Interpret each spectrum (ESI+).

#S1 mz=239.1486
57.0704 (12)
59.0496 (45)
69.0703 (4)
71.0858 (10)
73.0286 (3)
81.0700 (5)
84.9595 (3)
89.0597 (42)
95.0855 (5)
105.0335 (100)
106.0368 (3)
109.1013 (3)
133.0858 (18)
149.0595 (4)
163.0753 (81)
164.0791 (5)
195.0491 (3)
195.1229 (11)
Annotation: [M+H]+ of C10H22O6; best candidate, uncertain: pentaethylene glycol, OCCOCCOCCOCCOCCO. Class: Organooxygen compounds. Estimated probability 0.53. Eluted at 0.9 min.
Peak formulas, by exact mass: 195.1229 C8H19O5+ (C2H4O lost); 133.0858 C6H13O3+ (C4H10O3 lost); 105.0335 C7H5O+ (C3H18O5 lost); 95.0855 C7H11+ (C3H12O6 lost); 89.0597 C4H9O2+ (C6H14O4 lost); 81.0700 C6H9+ (C4H14O6 lost); 71.0858 C5H11+ (C5H12O6 lost); 59.0496 C3H7O+ (C7H16O5 lost); 57.0704 C4H9+ (C6H14O6 lost)
Ranked candidates for C10H22O6 [M+H]+: pentaethylene glycol, OCCOCCOCCOCCOCCO: 0.53; something else: 0.47

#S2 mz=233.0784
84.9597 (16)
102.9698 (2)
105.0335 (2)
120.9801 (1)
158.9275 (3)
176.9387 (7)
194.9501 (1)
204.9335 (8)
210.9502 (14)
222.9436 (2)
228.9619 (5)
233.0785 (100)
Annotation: Likely inorganic or metal-containing ion. Estimated probability 0.80. Eluted at 0.9 min.

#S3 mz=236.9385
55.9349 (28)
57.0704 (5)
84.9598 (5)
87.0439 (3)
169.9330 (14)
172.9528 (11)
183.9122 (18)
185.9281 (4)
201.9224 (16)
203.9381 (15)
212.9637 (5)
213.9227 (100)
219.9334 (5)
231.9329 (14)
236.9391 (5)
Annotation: Likely inorganic or metal-containing ion. Estimated probability 0.80. Eluted at 0.9 min.

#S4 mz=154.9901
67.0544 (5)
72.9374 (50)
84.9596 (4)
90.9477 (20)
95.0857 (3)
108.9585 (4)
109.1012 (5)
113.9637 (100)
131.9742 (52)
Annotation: Likely inorganic or metal-containing ion. Estimated probability 0.80. Eluted at 0.9 min.

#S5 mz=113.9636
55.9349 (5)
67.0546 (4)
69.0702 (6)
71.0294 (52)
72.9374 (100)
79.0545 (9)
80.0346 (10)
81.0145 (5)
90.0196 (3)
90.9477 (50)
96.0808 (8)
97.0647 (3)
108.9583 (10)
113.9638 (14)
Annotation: Reads as iron adduct ion (FeC2H4NO+). Estimated probability 0.97. Eluted at 1.0 min.

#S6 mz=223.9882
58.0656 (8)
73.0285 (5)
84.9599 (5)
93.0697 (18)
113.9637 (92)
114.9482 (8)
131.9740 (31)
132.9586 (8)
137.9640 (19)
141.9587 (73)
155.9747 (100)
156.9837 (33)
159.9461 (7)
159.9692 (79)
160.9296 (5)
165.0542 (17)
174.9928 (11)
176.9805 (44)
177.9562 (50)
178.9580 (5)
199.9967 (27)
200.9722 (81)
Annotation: Likely inorganic or metal-containing ion. Estimated probability 0.80. Eluted at 1.0 min.

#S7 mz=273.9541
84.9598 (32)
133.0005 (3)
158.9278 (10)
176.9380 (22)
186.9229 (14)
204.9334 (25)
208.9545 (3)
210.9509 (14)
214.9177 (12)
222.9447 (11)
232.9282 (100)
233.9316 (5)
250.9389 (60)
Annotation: Likely inorganic or metal-containing ion. Estimated probability 0.80. Eluted at 1.0 min.

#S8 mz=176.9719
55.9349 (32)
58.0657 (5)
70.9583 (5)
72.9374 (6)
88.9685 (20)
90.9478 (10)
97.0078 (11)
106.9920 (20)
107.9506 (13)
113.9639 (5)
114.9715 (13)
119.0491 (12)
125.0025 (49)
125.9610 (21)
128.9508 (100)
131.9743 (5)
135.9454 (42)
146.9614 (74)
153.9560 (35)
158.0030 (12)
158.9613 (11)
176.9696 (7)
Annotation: Likely inorganic or metal-containing ion. Estimated probability 0.80. Eluted at 1.0 min.

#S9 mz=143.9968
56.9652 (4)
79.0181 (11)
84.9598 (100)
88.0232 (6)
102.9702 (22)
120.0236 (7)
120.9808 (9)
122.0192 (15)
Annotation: Likely inorganic or metal-containing ion. A better scan would help confirm this. Estimated probability 0.77. Eluted at 1.0 min.

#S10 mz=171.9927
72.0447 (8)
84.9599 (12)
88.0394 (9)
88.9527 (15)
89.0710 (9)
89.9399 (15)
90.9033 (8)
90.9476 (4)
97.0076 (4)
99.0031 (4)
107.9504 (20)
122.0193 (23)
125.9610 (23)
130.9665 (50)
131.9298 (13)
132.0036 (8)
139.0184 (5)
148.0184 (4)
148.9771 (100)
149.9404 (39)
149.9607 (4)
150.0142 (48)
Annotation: Likely inorganic or metal-containing ion. Estimated probability 0.80. Eluted at 1.0 min.

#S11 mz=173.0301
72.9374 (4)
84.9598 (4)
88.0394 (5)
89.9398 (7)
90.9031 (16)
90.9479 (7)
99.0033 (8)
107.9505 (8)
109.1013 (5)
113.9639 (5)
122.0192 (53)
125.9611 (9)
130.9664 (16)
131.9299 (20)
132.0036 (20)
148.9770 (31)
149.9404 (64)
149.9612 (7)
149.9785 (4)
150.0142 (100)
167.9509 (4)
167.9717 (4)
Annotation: Likely inorganic or metal-containing ion. Estimated probability 0.80. Eluted at 1.0 min.

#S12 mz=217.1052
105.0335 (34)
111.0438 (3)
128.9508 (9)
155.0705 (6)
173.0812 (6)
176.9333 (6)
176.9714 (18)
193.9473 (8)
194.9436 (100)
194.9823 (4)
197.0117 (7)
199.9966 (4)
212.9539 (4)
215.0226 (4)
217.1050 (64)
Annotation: Best ion formula, uncertain: C9H14N4NaO+. The call may need more than this one scan. Much of the strong signal is not assigned to this ion. Eluted at 1.0 min.

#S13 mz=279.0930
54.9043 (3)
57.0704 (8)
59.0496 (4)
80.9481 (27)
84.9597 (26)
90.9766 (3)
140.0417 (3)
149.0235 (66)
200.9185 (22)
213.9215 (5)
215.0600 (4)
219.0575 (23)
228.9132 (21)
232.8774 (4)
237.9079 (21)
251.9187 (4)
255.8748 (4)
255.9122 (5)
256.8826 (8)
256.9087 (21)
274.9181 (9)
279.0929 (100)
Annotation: Best ion formula, uncertain: C18H16OP+. A better scan would help confirm this. Much of the strong signal is not assigned to this ion. Eluted at 1.1 min.

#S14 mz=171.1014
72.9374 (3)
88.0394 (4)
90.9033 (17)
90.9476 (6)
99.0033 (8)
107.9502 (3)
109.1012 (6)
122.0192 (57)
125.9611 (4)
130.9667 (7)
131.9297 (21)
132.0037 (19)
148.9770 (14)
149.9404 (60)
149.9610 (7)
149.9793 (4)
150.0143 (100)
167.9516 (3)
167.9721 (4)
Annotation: Best ion formula, uncertain: C9H15O3+. The call may need more than this one scan. Much of the strong signal is not assigned to this ion. Eluted at 1.1 min.

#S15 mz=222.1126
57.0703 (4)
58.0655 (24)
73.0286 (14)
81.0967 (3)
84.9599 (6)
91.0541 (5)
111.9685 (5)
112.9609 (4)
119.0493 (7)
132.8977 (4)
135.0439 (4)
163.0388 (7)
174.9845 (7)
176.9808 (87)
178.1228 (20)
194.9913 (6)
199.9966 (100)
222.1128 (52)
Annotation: Best ion formula, uncertain: C12H16NO3+. Much of the strong signal is not assigned to this ion. Eluted at 1.1 min.

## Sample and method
Source: Leptospira
Instrument: Q Exactive
Preparation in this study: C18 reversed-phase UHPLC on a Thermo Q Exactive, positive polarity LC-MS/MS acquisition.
Method: C18 RP-UHPLC Q Exactive positive mode
Tags: Metabolomics, Leptospira
Accession: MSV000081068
